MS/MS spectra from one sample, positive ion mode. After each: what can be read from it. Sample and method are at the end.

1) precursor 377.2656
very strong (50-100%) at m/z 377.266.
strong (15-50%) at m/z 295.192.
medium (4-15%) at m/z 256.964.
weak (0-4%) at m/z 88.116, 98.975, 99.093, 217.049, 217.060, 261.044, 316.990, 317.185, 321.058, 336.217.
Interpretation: Ion formula C21H38NaO4+; adduct and structure open. This ion alone may not settle the call. Elutes at 2.3 min.

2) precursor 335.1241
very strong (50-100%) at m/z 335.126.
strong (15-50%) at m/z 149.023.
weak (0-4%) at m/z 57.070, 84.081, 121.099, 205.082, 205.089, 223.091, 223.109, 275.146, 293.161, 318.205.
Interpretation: Tentative formulas, best first: C16H19N2O6+ 0.72. If right, neutral C16H18N2O6, [M+H]+. Assuming C16H19N2O6+: fragments: 149.023 C8H5O3+, 84.081 C5H10N+. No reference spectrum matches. Elutes at 2.4 min.

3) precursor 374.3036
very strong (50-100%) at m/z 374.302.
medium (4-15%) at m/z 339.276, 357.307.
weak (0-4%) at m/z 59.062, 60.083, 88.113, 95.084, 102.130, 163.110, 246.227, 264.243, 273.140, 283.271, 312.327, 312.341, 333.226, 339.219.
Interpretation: Ion formula C22H41NNaO2+; adduct and structure open. This ion alone may not settle the call. Elutes at 2.4 min.

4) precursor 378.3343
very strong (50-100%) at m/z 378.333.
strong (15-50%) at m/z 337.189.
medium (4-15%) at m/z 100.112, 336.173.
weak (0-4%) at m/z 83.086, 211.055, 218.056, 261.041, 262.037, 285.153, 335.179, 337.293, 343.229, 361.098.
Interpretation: By mass alone: 100.112 C6H14N+, 83.086 C6H11+. No formula scored well. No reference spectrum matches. Elutes at 2.5 min.

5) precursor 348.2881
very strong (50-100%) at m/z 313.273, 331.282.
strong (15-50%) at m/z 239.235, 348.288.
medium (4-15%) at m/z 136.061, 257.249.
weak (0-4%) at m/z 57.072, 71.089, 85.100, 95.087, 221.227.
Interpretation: Tentative composition C20H39NNaO2+. This ion alone may not settle the call. Estimated probability 0.77. Elutes at 2.5 min.
Peaks: 257.249 = C16H33O2+; 348.288 = precursor

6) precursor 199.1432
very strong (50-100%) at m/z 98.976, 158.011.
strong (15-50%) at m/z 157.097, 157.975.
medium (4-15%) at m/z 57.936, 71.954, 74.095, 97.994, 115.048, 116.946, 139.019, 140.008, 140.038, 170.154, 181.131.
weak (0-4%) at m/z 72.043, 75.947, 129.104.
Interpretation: Mass differences fit C3H6 to 157.097. No formula scored well. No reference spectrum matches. Elutes at 3.0 min.

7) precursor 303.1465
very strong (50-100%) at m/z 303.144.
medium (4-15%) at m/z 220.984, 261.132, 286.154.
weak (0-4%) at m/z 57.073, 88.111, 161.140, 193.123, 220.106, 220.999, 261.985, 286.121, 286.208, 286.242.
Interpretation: Mass differences fit NH3 to 286.121. By mass alone: 161.140 C6H17N4O+. No formula scored well. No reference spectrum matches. Elutes at 3.0 min.

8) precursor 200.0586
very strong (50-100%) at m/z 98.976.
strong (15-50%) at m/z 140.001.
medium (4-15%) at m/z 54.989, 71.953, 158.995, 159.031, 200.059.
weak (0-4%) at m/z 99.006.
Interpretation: Probably not a sample metabolite as such: calcium adduct ion, CaC7H14NO3+. Estimated probability 0.58. Elutes at 3.1 min.

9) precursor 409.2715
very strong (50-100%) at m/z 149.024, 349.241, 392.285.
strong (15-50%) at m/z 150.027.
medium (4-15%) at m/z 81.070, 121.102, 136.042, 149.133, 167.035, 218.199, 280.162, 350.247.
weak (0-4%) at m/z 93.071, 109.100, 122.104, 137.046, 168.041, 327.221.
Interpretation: Tentative composition C22H42KO4+. This ion alone may not settle the call. Elutes at 3.4 min.

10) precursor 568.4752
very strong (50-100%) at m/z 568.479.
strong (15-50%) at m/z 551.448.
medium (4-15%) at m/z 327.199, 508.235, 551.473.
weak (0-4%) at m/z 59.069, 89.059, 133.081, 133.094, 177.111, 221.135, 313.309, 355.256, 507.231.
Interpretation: Mass differences fit NH3 to 551.448. By mass alone: 89.059 C4H9O2+. Possible markers: 89.059 (polyethylene glycol unit). No formula scored well. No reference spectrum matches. Elutes at 3.5 min.

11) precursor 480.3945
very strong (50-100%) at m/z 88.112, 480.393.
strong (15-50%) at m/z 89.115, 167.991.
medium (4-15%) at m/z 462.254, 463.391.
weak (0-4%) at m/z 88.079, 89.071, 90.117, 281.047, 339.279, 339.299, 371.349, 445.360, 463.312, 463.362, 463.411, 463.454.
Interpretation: By mass alone: 89.071 C3H9N2O+, 88.112 C5H14N+. No formula scored well. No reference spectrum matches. Elutes at 3.8 min.

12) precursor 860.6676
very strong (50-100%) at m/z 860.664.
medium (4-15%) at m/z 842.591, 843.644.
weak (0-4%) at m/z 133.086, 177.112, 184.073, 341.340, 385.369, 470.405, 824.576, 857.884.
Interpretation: Mass differences fit NH3 to 843.644. By mass alone: 133.086 C6H13O3+. No formula scored well. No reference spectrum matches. Elutes at 4.0 min.

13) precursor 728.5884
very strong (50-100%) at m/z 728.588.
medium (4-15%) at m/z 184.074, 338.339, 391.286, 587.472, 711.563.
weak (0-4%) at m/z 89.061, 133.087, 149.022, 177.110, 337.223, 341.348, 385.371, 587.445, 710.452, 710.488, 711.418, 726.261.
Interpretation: Mass differences fit NH3 to 711.563. By mass alone: 133.087 C6H13O3+. No formula scored well. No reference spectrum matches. Elutes at 4.2 min.

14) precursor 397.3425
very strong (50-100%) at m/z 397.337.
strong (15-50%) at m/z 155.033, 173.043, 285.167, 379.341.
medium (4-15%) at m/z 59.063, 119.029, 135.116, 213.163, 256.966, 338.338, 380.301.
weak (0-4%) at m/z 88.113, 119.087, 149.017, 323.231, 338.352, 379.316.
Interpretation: By mass alone: 135.116 C10H15+, 88.113 C5H14N+. No formula scored well. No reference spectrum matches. Elutes at 4.3 min.

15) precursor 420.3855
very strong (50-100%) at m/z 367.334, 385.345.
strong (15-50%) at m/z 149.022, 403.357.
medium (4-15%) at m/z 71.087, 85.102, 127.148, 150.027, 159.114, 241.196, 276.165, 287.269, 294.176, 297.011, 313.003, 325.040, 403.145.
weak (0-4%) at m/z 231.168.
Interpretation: Tentative formulas, best first: C27H50NO2+ 0.66. Assuming C27H50NO2+: fragment formulas: 403.357 C27H47O2+, 385.345 C27H45O+, 367.334 C27H43+, 127.148 C9H19+, 85.102 C6H13+. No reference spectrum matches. Elutes at 4.5 min.

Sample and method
Organism: Homo sapiens
Sample metadata: strain: HuH-7_Lok; treatment: BSA-oleate; medium: delipidated serum DMEM; dose: 200 µM oleate for 24 h; genotype: TM6SF2 knockdown (shRNA); material: HuH-7_Lok liver cell line cells
Title: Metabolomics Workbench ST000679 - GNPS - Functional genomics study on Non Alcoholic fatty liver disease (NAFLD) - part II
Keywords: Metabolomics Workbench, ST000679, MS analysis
